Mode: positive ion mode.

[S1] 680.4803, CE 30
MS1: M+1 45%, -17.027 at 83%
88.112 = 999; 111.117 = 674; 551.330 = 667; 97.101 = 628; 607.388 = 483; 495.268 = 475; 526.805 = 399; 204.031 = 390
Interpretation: Composition C42H67NO4P+; not identified further. This ion alone may not settle the call. RT = 1187 s

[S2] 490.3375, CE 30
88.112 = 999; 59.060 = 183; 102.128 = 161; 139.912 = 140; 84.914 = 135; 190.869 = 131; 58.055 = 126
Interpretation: By mass alone: 102.128 C6H16N+, 88.112 C5H14N+, 59.060 C2H7N2+. No formula scored well. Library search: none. The spectrum may be mixed. RT = 1186 s

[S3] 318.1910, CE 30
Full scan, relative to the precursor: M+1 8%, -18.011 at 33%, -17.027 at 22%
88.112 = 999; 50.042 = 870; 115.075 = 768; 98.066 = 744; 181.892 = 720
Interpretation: Best ion formula, uncertain: C15H28NO6+. A better scan would help confirm this. Much of the strong signal is not assigned to this ion. RT = 1186 s

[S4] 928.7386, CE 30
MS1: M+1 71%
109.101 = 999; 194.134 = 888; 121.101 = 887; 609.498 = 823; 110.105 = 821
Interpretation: Composition C60H98NO6+; not identified further. A better scan would help confirm this. RT = 1186 s

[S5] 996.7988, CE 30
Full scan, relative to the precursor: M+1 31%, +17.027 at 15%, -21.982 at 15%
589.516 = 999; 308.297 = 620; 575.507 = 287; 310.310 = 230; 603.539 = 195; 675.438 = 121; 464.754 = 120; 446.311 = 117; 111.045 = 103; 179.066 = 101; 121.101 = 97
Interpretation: Composition C58H111NO9P+; not identified further. A better scan would help confirm this. RT = 1187 s

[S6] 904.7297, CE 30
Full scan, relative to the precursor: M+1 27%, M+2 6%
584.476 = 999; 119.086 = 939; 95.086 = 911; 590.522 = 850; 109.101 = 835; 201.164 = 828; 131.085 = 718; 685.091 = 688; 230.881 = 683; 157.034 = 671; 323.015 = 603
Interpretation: Best ion formula, uncertain: C58H96NO6+. The selected precursor is its M+2 isotope peak. RT = 1187 s

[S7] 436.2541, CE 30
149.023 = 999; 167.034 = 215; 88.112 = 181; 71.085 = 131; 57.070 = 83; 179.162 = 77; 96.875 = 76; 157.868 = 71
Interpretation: By mass alone: 88.112 C5H14N+, 71.085 C5H11+, 57.070 C4H9+. No formula scored well. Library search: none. The spectrum may be mixed. RT = 1187 s

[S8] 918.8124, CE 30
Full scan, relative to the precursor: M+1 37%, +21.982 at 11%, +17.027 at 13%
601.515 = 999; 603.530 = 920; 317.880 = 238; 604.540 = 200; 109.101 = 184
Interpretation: Composition C57H108NO7+; not identified further. RT = 1185 s

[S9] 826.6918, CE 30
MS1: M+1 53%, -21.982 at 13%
95.085 = 999 C7H11+; 93.070 = 762 C7H9+; 149.133 = 670 C11H17+; 533.452 = 555; 94.984 = 509
Interpretation: Best ion formula, uncertain: C52H92NO6+. RT = 1186 s

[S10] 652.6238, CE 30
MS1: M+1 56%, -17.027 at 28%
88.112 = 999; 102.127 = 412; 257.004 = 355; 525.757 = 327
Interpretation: Best ion formula, uncertain: C41H82NO4+. RT = 1187 s

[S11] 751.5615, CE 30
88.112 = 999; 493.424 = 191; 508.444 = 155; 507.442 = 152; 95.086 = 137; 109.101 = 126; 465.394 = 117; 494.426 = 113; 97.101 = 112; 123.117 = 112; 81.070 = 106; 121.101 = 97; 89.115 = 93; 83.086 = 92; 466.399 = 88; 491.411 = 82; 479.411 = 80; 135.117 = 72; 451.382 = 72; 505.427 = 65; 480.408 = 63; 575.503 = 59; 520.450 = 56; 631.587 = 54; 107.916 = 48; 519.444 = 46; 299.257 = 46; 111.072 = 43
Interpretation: By mass alone: 135.117 C10H15+, 123.117 C9H15+, 121.101 C9H13+, 109.101 C8H13+, 97.101 C7H13+, 95.086 C7H11+, 88.112 C5H14N+, 81.070 C6H9+. No formula scored well. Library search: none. The spectrum may be mixed. RT = 1187 s

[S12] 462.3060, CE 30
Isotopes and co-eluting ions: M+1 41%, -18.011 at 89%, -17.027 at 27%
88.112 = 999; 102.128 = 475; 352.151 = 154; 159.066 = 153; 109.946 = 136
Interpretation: By mass alone: 102.128 C6H16N+, 88.112 C5H14N+. Formula candidates: C23H44NO8+, score 0.37. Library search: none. RT = 1185 s

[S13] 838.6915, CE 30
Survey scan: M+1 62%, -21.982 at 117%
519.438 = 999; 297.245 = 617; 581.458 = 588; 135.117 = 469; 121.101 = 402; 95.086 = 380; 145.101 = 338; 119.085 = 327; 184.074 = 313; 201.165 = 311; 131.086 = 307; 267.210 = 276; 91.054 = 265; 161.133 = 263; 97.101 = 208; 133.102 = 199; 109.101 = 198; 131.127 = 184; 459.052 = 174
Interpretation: By mass alone: 135.117 C10H15+, 121.101 C9H13+, 119.085 C9H11+, 109.101 C8H13+, 97.101 C7H13+, 95.086 C7H11+, 91.054 C7H7+. No formula scored well. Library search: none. RT = 1185 s

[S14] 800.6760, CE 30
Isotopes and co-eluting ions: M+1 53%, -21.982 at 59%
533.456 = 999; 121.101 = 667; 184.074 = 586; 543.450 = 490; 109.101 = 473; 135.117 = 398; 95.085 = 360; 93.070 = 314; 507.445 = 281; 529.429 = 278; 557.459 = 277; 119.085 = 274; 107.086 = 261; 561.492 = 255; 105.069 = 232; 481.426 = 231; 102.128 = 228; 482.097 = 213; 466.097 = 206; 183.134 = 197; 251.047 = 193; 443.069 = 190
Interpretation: By mass alone: 121.101 C9H13+, 119.085 C9H11+, 109.101 C8H13+, 107.086 C8H11+, 105.069 C8H9+, 95.085 C7H11+, 93.070 C7H9+. No formula scored well. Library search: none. RT = 1186 s

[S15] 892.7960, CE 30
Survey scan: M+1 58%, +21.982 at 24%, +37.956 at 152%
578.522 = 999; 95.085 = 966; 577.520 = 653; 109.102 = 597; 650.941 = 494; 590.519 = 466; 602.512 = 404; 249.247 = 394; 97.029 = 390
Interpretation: Best ion formula, uncertain: C55H106NO7+. A better scan would help confirm this. RT = 1186 s

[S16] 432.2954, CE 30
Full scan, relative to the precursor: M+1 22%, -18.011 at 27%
88.112 = 999 C5H14N+; 141.888 = 138; 102.128 = 132 C6H16N+; 74.096 = 123 C4H12N+
Interpretation: Best ion formula, uncertain: C22H42NO7+. A better scan would help confirm this. RT = 1185 s

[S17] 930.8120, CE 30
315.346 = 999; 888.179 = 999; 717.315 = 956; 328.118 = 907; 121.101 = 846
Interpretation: Composition C58H108NO7+; not identified further. A better scan would help confirm this. Much of the strong signal is not assigned to this ion. The spectrum may be mixed. RT = 1185 s

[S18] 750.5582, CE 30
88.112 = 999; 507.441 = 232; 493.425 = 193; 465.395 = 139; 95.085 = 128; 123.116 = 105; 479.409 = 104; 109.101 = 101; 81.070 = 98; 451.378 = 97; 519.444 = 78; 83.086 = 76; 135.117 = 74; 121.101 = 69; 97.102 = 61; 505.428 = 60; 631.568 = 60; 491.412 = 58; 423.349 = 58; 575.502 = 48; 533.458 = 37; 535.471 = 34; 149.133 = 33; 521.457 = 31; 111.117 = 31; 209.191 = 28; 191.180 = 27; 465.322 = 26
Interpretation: By mass alone: 135.117 C10H15+, 123.116 C9H15+, 121.101 C9H13+, 109.101 C8H13+, 95.085 C7H11+, 88.112 C5H14N+, 83.086 C6H11+, 81.070 C6H9+. Formula candidates: C47H77NO4P+, score 0.22. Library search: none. The spectrum may be mixed. RT = 1186 s

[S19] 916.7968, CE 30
119.086 = 999 C9H11+; 107.086 = 725 C8H11+; 121.101 = 725 C9H13+; 109.101 = 627 C8H13+; 325.272 = 623; 136.099 = 551; 145.102 = 523; 185.135 = 517; 762.360 = 460
Interpretation: Tentatively CCCCCCCCCCCCCCCCCCCCCC(=O)OCC1OC(OC2CCC3(C)C(=CCC4C3CCC3(C)C(C(C)CCC(CC)C(C)C)CCC43)C2)C(O)C(O)C1O or a related isomer (C57H102O7, [M+NH4]+). The spectrum may be mixed. RT = 1186 s

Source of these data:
Sample origin: Caenorhabditis elegans
Acquired on: Thermo Orbitrap ID-X Tribrid
Method: positive mode lipidomics, C18
Material: whole worms (day 1 adults)
Genotype: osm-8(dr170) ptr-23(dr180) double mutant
Time: day 1 adult
Medium: NGM plates with OP50, 51 mM NaCl
Sample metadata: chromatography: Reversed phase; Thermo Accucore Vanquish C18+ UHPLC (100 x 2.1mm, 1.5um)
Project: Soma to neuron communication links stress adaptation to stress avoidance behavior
